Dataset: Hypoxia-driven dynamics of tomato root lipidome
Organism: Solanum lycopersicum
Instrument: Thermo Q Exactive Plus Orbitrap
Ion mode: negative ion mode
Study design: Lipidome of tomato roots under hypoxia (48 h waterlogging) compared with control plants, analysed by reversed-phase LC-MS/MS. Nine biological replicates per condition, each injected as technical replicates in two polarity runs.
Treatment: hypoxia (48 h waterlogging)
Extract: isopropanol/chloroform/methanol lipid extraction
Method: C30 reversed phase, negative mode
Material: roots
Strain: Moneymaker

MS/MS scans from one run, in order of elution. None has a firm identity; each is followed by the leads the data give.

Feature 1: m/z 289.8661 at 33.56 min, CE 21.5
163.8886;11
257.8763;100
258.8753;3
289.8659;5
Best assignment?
Likely inorganic or metal-containing ion. A better scan would help confirm this.

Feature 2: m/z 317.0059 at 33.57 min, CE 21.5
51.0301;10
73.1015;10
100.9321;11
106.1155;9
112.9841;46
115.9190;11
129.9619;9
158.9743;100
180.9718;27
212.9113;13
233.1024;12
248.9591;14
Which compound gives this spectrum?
Likely inorganic or metal-containing ion.

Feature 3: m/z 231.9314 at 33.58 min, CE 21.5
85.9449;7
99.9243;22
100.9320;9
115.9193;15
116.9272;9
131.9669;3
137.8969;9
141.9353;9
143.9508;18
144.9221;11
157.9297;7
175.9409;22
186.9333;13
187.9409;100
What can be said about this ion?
Likely inorganic or metal-containing ion.

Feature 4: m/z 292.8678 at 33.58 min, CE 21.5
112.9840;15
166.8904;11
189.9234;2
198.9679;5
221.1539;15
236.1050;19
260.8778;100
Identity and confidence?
Likely inorganic or metal-containing ion.

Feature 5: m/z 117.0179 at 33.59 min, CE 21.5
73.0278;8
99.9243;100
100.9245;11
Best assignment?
Likely inorganic or metal-containing ion. The spectrum may be mixed.

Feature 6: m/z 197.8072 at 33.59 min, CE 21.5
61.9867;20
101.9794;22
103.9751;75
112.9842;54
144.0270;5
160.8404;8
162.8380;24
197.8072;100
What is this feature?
Likely inorganic or metal-containing ion. The spectrum may be mixed.

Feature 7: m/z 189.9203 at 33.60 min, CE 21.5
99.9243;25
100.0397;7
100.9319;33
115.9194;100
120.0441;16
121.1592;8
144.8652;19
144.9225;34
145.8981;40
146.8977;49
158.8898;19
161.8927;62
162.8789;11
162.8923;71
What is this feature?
Likely inorganic or metal-containing ion.

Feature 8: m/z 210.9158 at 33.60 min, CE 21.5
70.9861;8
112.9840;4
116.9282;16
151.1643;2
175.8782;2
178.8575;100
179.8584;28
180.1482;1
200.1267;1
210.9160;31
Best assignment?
Likely inorganic or metal-containing ion. The spectrum may be mixed.

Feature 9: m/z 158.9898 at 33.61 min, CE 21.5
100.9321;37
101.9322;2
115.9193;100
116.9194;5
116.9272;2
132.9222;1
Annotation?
Likely inorganic or metal-containing ion. The spectrum may be mixed.

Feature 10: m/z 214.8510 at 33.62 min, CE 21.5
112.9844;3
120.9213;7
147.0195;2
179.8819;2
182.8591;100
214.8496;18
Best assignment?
Likely inorganic or metal-containing ion. A better scan would help confirm this. The spectrum may be mixed.

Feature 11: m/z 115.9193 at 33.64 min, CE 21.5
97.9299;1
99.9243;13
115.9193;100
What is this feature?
Likely inorganic or metal-containing ion. A better scan would help confirm this.

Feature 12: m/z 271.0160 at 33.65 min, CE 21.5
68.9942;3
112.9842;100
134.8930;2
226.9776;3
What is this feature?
Likely inorganic or metal-containing ion.

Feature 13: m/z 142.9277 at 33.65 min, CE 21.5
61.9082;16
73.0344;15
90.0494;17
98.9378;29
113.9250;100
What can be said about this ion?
Likely inorganic or metal-containing ion.

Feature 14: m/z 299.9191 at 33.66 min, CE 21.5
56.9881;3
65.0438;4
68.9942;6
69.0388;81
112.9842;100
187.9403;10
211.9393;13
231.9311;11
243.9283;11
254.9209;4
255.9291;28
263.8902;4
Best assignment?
Likely inorganic or metal-containing ion.

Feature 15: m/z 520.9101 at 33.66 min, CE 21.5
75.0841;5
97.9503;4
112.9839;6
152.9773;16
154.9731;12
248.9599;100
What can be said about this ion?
Likely inorganic or metal-containing ion.

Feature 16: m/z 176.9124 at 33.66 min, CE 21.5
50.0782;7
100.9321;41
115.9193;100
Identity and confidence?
Likely inorganic or metal-containing ion. A better scan would help confirm this.

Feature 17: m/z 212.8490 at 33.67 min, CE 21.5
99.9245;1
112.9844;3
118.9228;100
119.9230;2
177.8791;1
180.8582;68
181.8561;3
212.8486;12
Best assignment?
Likely inorganic or metal-containing ion. The spectrum may be mixed.

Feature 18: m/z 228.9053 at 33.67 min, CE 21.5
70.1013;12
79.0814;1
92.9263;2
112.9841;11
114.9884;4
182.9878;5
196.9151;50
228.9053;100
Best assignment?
Likely inorganic or metal-containing ion.

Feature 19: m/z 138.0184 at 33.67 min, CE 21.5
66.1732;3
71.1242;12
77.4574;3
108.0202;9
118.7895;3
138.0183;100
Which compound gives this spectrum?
Likely inorganic or metal-containing ion. A better scan would help confirm this.
